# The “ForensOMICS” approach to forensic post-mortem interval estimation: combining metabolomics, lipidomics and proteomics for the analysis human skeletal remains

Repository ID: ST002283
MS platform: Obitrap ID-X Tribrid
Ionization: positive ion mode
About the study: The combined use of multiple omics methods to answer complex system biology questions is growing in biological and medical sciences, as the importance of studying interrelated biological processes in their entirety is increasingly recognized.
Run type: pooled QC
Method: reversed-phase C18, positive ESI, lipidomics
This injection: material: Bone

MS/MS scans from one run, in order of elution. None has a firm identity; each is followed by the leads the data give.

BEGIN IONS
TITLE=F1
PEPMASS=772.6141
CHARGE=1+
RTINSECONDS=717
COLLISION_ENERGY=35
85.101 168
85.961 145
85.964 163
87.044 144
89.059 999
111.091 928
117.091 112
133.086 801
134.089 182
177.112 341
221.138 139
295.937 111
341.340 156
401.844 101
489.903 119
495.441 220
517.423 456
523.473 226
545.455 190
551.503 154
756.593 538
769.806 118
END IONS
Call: Tentative composition C40H86NO12+. This spectrum alone may not be enough to confirm it.

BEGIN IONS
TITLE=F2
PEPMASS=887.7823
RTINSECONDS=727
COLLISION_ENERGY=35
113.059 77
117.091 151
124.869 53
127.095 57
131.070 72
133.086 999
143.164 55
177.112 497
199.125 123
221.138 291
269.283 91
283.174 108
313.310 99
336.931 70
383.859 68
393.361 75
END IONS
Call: Small ions: 131.070 C6H11O3+, 117.091 C6H13O2+, 113.059 C6H9O2+.

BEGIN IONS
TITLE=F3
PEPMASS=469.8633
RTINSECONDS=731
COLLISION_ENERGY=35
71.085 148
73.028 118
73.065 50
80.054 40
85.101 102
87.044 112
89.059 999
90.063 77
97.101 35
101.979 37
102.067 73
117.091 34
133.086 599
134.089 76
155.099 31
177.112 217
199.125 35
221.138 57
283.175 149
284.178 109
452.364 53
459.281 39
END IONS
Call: Small ions: 89.059 C4H9O2+, 87.044 C4H7O2+, 85.101 C6H13+, 73.065 C4H9O+, 73.028 C3H5O2+, 71.085 C5H11+. Often a marker: 89.059 (polyethylene glycol unit); isomers are possible.

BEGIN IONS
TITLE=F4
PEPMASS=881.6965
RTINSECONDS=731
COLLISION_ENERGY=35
94.001 83
95.085 74 C7H11+
97.959 83
101.087 81
133.086 462
177.111 248
359.360 148
419.740 204
579.526 140 C39H72K+
599.503 269 C39H67O4+
614.987 178
723.011 154
742.303 155
746.234 165
813.692 904 C52H93O6+ (loss of C2H5K)
881.707 999 precursor
END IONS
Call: Tentative composition C54H98KO6+. The spectrum may be mixed.

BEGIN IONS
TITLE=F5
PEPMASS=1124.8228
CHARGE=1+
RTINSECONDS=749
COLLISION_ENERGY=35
113.078 48
117.091 125 C6H13O2+
125.133 67 C9H17+
131.070 84 C6H11O3+
133.086 999
134.089 75
142.179 71
148.970 62
159.100 78
161.117 125 C8H17O3+
176.982 67
177.112 314
181.081 72
221.138 166 C10H21O5+
283.177 103 C15H25NO4+•
319.044 90 C15H11O8+
341.341 279 C22H45O2+
385.369 109 C27H47N+•
530.838 98
899.266 96
1108.796 375
END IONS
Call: [M+NH4]+ of C56H114O20; a weak lead is CCCCCCCCCCCCCCCCCCOCCOCCOCCOCCOCCOCCOCCOCCOCCOCCOCCOCCOCCOCCOCCOCCOCCOCCOCCO or something close to it.
Candidates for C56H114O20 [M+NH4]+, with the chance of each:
CCCCCCCCCCCCCCCCCCOCCOCCOCCOCCOCCOCCOCCOCCOCCOCCOCCOCCOCCOCCOCCOCCOCCOCCOCCO (33%)
other (67%)

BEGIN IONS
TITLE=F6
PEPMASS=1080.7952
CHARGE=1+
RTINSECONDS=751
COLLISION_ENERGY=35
117.091 207 C6H13O2+
120.953 63
133.086 999
134.089 134
161.117 120 C8H17O3+
175.096 120 C8H15O4+
177.112 499
197.771 79
199.057 96
205.030 89
221.138 221 C10H21O5+
266.166 85
309.190 153 C14H29O7+
341.342 128 C22H45O2+
386.371 125
412.671 86
425.830 93
441.071 89 C11H21O18+
850.309 113
1064.773 364
1071.134 107
END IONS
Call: [M+NH4]+ of C54H110O19; a weak lead is CCCCCCCCCCCCCCCCCCOCCOCCOCCOCCOCCOCCOCCOCCOCCOCCOCCOCCOCCOCCOCCOCCOCCOCCO or something close to it.
Candidates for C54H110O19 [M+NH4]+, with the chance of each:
CCCCCCCCCCCCCCCCCCOCCOCCOCCOCCOCCOCCOCCOCCOCCOCCOCCOCCOCCOCCOCCOCCOCCOCCO (30%)
other (70%)

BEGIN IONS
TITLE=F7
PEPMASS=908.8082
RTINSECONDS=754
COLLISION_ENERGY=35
95.085 115 C7H11+
100.973 135
100.976 132
133.085 363
162.845 92
169.906 119
177.111 211
193.142 91
197.783 91
260.267 120
509.469 112 C36H61O+
561.524 999 C37H69O3+
591.572 127
607.729 144
611.540 454 C41H71O3+
619.463 123
625.508 220
649.521 216
703.442 113
723.439 140
747.410 118
781.271 110
END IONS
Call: Ion C59H106NO5+, likely [M+NH4]+ of C59H102O5; structure open. Class: Glycerolipids. This scan alone may not settle the call.

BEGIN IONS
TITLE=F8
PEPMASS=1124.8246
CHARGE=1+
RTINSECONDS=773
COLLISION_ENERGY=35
117.091 262 C6H13O2+
120.025 82
123.007 82
131.070 97 C6H11O3+
133.086 999
134.089 122
176.146 98
177.112 547
187.810 104
341.342 214 C22H45O2+
386.372 148
808.662 123
822.338 130
1108.805 304
END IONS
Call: [M+NH4]+ of C56H114O20; a weak lead is CCCCCCCCCCCCCCCCCCOCCOCCOCCOCCOCCOCCOCCOCCOCCOCCOCCOCCOCCOCCOCCOCCOCCOCCOCCO or something close to it.
Candidates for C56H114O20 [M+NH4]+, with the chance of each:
CCCCCCCCCCCCCCCCCCOCCOCCOCCOCCOCCOCCOCCOCCOCCOCCOCCOCCOCCOCCOCCOCCOCCOCCOCCO (33%)
other (67%)

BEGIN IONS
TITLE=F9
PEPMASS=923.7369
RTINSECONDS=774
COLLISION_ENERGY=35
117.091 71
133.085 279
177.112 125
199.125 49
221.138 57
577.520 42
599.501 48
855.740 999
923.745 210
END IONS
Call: Small ions: 117.091 C6H13O2+. The spectrum may be mixed.

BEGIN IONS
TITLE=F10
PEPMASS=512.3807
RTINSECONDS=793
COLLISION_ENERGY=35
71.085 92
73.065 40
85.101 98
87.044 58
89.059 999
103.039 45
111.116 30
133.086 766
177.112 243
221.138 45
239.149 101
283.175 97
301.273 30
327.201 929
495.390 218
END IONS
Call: Small ions: 89.059 C4H9O2+, 87.044 C4H7O2+, 85.101 C6H13+, 71.085 C5H11+. Often a marker: 89.059 (polyethylene glycol unit); isomers are possible. The spectrum may be mixed.

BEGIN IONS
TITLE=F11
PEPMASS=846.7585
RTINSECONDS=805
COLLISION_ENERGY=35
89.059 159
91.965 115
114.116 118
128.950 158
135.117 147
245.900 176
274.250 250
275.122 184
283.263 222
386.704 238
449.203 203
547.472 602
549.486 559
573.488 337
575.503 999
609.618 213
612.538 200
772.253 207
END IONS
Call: Small ions: 135.117 C10H15+, 89.059 C4H9O2+. Often a marker: 89.059 (polyethylene glycol unit); isomers are possible.

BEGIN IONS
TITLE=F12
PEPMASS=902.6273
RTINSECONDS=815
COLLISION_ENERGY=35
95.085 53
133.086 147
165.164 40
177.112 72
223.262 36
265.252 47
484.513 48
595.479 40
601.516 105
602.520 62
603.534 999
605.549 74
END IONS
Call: Small ions: 95.085 C7H11+. The spectrum may be mixed.

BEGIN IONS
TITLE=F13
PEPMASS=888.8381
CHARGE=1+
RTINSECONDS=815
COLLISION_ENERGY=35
95.085 190 C7H11+
97.101 208 C7H13+
109.101 97 C8H13+
121.101 97 C9H13+
137.132 93 C10H17+
159.198 71
298.337 77
418.187 69
438.888 73
475.145 77
531.712 86
577.518 280 C37H69O4+
589.518 688 C38H69O4+
589.556 134 C39H73O3+
590.557 999
591.532 699 C38H71O4+
591.564 652
603.533 247 C39H71O4+
604.537 183
605.548 736 C39H73O4+
617.550 280 C40H73O4+
817.513 77
END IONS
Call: Tentative composition C57H110NO5+.

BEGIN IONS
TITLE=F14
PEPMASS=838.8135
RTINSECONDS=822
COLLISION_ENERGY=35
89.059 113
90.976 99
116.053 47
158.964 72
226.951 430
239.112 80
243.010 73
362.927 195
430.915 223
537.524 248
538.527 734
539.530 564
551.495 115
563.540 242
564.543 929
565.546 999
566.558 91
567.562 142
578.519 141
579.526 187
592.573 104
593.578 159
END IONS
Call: Tentative composition C53H106NO5+. What was isolated is the M+2 isotope of that ion.

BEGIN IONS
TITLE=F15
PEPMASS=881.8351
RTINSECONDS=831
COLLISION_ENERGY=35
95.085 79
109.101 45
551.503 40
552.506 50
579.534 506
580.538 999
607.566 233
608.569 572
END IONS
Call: The ion is C55H110NO6+. What was isolated is the M+1 isotope of that ion.

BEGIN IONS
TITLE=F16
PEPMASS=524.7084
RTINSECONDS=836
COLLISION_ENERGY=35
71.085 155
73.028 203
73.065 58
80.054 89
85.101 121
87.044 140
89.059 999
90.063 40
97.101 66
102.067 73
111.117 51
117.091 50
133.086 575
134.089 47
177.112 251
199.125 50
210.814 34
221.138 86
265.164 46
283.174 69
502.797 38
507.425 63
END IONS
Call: Small ions: 117.091 C6H13O2+, 111.117 C8H15+, 97.101 C7H13+, 89.059 C4H9O2+, 87.044 C4H7O2+, 85.101 C6H13+, 73.065 C4H9O+, 73.028 C3H5O2+, 71.085 C5H11+. Often a marker: 89.059 (polyethylene glycol unit); isomers are possible. The spectrum may be mixed.

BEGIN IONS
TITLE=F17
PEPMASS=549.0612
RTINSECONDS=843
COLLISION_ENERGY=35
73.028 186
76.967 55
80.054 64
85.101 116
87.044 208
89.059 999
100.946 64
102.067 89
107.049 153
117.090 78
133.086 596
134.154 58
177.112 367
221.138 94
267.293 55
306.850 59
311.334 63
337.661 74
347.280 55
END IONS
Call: Small ions: 107.049 C7H7O+, 89.059 C4H9O2+, 87.044 C4H7O2+, 85.101 C6H13+, 73.028 C3H5O2+. Often a marker: 89.059 (polyethylene glycol unit); isomers are possible. The spectrum may be mixed.

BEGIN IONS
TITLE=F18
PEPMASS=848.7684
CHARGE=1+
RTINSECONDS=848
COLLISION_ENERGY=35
89.060 107
89.083 66
93.006 71
118.910 109
141.820 121
241.146 148 C16H19NO+•
344.043 173
551.502 699 C35H67O4+
577.518 999 C37H69O4+
END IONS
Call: Ion C53H102NO6+, likely [M+NH4]+ of C53H98O6; structure open.

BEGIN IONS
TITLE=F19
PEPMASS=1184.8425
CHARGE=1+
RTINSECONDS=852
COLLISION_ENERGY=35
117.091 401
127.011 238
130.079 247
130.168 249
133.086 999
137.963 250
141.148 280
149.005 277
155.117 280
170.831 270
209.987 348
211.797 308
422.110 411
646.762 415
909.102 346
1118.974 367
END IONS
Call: Small ions: 117.091 C6H13O2+.

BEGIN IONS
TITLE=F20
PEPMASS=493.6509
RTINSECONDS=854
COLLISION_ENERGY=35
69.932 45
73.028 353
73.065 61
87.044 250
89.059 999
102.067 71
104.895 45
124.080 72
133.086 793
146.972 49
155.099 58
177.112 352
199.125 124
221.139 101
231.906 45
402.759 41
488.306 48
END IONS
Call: Small ions: 89.059 C4H9O2+, 87.044 C4H7O2+, 73.065 C4H9O+, 73.028 C3H5O2+. Often a marker: 89.059 (polyethylene glycol unit); isomers are possible.

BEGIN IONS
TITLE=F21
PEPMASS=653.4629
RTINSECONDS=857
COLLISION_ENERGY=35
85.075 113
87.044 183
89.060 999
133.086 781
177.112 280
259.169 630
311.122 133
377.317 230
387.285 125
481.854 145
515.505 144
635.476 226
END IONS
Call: Small ions: 89.060 C4H9O2+, 87.044 C4H7O2+, 85.075 C4H9N2+. Often a marker: 89.060 (polyethylene glycol unit); isomers are possible.

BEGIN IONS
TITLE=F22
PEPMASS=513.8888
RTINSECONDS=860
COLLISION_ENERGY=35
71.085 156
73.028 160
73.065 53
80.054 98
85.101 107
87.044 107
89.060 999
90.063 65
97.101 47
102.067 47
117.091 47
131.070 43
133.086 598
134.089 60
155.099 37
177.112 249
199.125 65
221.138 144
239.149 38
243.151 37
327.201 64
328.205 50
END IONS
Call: Small ions: 89.060 C4H9O2+, 87.044 C4H7O2+, 85.101 C6H13+, 73.065 C4H9O+, 73.028 C3H5O2+, 71.085 C5H11+. Often a marker: 89.060 (polyethylene glycol unit); isomers are possible. The spectrum may be mixed.
